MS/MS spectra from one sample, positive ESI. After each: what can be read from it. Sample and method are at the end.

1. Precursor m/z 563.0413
intense, > 25 %:
293.0143 [C12H15BrNaO2+]
moderate, 5–25 %:
248.9210,271.0306 [C10H17BrNaO2+],294.0126,295.0162,311.0237 [C12H17BrNaO3+],312.0373,314.2079,439.1764,475.9867
faint, ≤ 5 %:
123.0253,204.0364,209.0604,223.0298,242.0281,299.0074 [C16H12BrO+],489.5469,520.1143
Interpretation: Tentative composition C24H30Br2NaO4+. Retention 2.2 min.

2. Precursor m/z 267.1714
intense, > 25 %:
137.0623,250.1459 [C14H20NO3+ loss of NH3],267.1727 [C14H23N2O3+ (precursor)]
faint, ≤ 5 %:
122.0388,138.0656,139.0705,151.0411,151.0809,156.1590,166.0913,167.0761,179.0790,201.0061,216.7821,242.8857,248.1331,251.1554,265.2528
Interpretation: Tentative composition C14H23N2O3+. Retention 1.0 min.
Candidates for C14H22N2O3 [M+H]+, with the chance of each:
  COc1cc(CCC(=O)NCCCCN)ccc1O: 0.32
  something else: 0.68

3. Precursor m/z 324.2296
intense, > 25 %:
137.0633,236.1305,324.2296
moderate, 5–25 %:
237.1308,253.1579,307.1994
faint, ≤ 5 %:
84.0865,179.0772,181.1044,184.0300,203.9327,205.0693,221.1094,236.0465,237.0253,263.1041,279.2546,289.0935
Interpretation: Tentative composition C17H30N3O3+. This scan alone may not settle the call. Retention 0.5 min.

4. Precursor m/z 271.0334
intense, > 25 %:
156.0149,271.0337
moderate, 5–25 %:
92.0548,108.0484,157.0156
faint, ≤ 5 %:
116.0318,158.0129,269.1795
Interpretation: The ion is C9H11N4O2S2+. This scan alone may not settle the call. Retention 2.2 min.

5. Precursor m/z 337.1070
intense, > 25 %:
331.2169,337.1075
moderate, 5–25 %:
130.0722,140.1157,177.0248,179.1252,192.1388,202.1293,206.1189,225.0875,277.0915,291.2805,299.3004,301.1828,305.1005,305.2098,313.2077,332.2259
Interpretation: Tentative composition C18H18NaO5+. Another ion of the same compound would help confirm this. Retention 1.7 min.

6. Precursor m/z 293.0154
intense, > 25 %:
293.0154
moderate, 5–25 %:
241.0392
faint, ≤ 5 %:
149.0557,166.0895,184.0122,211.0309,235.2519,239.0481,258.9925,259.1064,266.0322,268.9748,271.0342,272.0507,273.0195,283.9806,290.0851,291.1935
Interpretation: Tentative composition C9H10N4NaO2S2+. This scan alone may not settle the call. Retention 2.2 min.

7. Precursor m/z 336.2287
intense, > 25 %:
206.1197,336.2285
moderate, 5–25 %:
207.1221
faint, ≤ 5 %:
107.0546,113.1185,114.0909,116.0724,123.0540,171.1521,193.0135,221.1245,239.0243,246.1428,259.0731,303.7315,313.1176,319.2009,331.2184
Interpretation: Tentative composition C18H30N3O3+. This scan alone may not settle the call. Retention 1.5 min.

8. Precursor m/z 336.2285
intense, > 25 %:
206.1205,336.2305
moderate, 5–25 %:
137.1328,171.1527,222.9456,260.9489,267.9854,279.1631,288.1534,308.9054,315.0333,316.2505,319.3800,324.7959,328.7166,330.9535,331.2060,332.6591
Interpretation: The ion is C18H30N3O3+. This scan alone may not settle the call. Some main peaks are unassigned, so the spectrum may be mixed. Retention 1.3 min.

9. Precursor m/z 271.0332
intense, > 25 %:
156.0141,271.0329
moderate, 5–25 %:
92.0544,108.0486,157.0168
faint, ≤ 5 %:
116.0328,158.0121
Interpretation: sulfamethizole, Cc1nnc(NS(=O)(=O)c2ccc(N)cc2)s1; C9H10N4O2S2, [M+H]+. No standard was run. Retention 2.2 min.

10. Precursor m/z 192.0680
intense, > 25 %:
146.0634 [C6H12NOS+ loss of CH2O2],174.0576 [C7H12NO2S+ loss of H2O]
moderate, 5–25 %:
128.0533 [C6H10NS+ loss of CH2O2 + H2O],147.0669,192.0687 [C7H14NO3S+ (precursor)]
faint, ≤ 5 %:
132.0494
Interpretation: Ion C7H14NO3S+, likely [M+H]+ of C7H13NO3S; structure open. Retention 2.2 min.

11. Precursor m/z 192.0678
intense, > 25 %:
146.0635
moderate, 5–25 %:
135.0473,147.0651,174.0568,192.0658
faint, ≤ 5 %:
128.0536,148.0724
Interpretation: Precursor loses H2O to 174.0568. Ranked ion formulas (unconfirmed): C7H14NO3S+ 0.71. The first would be C7H13NO3S as [M+H]+. Assuming C7H14NO3S+: assigned ions: 146.0635 C6H12NOS+, 135.0473 C5H11O2S+. Retention 2.1 min.

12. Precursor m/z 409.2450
intense, > 25 %:
215.1429 [C15H19O+ loss of C5H14N4O4],312.1951,409.2452 [C20H33N4O5+ (precursor)]
moderate, 5–25 %:
98.0665,126.0569,167.1306,195.1188,339.2222
faint, ≤ 5 %:
84.0890,131.0076 [C3H3N2O4+],195.0778 [C9H11N2O3+],229.1266,273.0227,308.9272,313.1888,314.2158,314.8006,341.2329
Interpretation: Ion C20H33N4O5+, likely [M+H]+ of C20H32N4O5; structure open. Class: Polypeptides. This scan alone may not settle the call. Retention 1.7 min.
Candidates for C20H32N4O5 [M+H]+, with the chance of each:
  CC(C)C(NC(=O)C1CCCN1C(=O)C1CCCN1C(=O)C1CCCN1)C(=O)O (in silico): 0.21
  something else: 0.79

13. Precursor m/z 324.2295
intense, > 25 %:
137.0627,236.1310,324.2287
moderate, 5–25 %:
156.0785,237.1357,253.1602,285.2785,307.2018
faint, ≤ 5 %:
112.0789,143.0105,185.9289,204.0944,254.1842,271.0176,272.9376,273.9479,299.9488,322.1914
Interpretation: Tentative composition C17H30N3O3+. This scan alone may not settle the call. Retention 0.5 min.

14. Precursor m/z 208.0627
intense, > 25 %:
162.0583 [C6H12NO2S+ loss of CH2O2],190.0513
moderate, 5–25 %:
208.0640 [C7H14NO4S+ (precursor)]
faint, ≤ 5 %:
84.9655,134.0653,142.8703,144.0473,162.0193,163.0598,191.0529
Interpretation: Ion C7H14NO4S+, likely [M+H]+ of C7H13NO4S; structure open. Class: Carboxylic acids and derivatives. This scan alone may not settle the call. Retention 1.5 min.

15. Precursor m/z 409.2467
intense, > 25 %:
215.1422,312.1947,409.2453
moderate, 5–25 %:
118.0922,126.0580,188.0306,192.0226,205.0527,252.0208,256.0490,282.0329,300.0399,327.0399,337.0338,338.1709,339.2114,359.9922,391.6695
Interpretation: Tentative composition C20H33N4O5+. This scan alone may not settle the call. Retention 1.6 min.

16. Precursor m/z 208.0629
intense, > 25 %:
162.0579 [C6H12NO2S+ loss of CH2O2]
moderate, 5–25 %:
163.0615,190.0522 [C7H12NO3S+ loss of H2O],208.0635 [C7H14NO4S+ (precursor)]
faint, ≤ 5 %:
116.0556,144.0471 [C6H10NOS+ loss of CH2O2 + H2O],191.0566
Interpretation: Ion C7H14NO4S+, likely [M+H]+ of C7H13NO4S; structure open. Class: Carboxylic acids and derivatives. Retention 1.5 min.

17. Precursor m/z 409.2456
intense, > 25 %:
215.1416,312.1948,409.2457 [C20H33N4O5+ (precursor)]
moderate, 5–25 %:
182.0905,195.1117 [C10H15N2O2+],216.1434,273.0245,282.0289,313.1989
faint, ≤ 5 %:
98.0644,168.0505,173.1283 [C8H17N2O2+],195.0708,196.1206,205.0671,236.0301,312.1600 [C19H22NO3+ loss of CH11N3O2],354.4021
Interpretation: Ion C20H33N4O5+, likely [M+H]+ of C20H32N4O5; structure open. Class: Polypeptides. This scan alone may not settle the call. Retention 1.6 min.
Candidates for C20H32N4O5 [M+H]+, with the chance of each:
  CC(C)C(NC(=O)C1CCCN1C(=O)C1CCCN1C(=O)C1CCCN1)C(=O)O (in silico): 0.21
  something else: 0.79

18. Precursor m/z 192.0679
intense, > 25 %:
146.0634 [C6H12NOS+ loss of CH2O2],174.0574 [C7H12NO2S+ loss of H2O],192.0685 [C7H14NO3S+ (precursor)]
moderate, 5–25 %:
128.0534 [C6H10NS+ loss of CH2O2 + H2O],147.0664
faint, ≤ 5 %:
132.0493,175.0611
Interpretation: Ion C7H14NO3S+, likely [M+H]+ of C7H13NO3S; structure open. Retention 2.1 min.

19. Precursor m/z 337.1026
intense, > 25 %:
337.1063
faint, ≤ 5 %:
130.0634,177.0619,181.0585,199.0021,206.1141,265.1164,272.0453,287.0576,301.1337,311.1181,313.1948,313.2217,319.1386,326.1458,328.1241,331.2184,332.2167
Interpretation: Tentative composition C18H18NaO5+. Another ion of the same compound would help confirm this. Retention 2.0 min.

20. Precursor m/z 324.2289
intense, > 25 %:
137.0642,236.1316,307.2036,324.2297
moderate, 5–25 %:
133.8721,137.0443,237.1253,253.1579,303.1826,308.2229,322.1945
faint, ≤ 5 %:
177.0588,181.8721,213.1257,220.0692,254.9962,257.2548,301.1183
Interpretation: Tentative composition C17H30N3O3+. Retention 0.6 min.

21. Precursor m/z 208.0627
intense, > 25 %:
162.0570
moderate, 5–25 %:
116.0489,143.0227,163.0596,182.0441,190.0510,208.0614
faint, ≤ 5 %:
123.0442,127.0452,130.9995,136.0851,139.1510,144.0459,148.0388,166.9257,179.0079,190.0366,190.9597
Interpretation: Tentative composition C7H14NO4S+. This scan alone may not settle the call. Retention 1.5 min.

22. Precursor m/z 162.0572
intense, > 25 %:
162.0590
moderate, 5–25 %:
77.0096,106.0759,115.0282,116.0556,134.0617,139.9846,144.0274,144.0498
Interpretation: Tentative composition C6H12NO2S+. This scan alone may not settle the call. Retention 1.5 min.

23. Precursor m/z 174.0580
intense, > 25 %:
146.0632 [C6H12NOS+ loss of CO],150.0163
moderate, 5–25 %:
127.0785,128.0509,128.1149,129.0465,132.0066,132.0455,133.9558,136.9351,147.0669,150.9737,151.9377,163.0178,164.0303,174.0596 [C7H12NO2S+ (precursor)]
Interpretation: Tentative composition C7H12NO2S+. Retention 2.2 min.
Candidates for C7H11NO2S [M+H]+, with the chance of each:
  3-(2-hydroxyethyl)-6-thia-3-azabicyclo[3.1.1]heptan-2-one, O=C1C2CC(CN1CCO)S2: 0.10
  something else: 0.90

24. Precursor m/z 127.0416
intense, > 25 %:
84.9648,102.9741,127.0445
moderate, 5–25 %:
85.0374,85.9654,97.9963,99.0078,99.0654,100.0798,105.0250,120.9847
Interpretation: Reads as inorganic or metal-containing ion. Retention 1.4 min.

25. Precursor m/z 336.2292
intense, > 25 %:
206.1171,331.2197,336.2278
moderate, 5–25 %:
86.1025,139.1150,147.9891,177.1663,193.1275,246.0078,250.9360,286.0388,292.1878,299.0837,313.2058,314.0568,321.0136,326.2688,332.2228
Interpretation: The ion is C18H30N3O3+. This scan alone may not settle the call. Some main peaks are unassigned, so the spectrum may be mixed. Retention 1.4 min.

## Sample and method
Sample origin: Homo sapiens
MS platform: impact
Study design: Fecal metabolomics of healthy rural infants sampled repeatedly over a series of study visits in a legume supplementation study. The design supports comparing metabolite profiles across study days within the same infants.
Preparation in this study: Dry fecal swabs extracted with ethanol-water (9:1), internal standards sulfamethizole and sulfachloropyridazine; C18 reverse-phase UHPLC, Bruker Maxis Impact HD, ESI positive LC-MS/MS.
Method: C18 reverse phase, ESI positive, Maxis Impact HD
Extract: ethanol-water (9:1)
Time: day 6
Clinical group: healthy
Material: feces
Title: Malawi Legume Study
MassIVE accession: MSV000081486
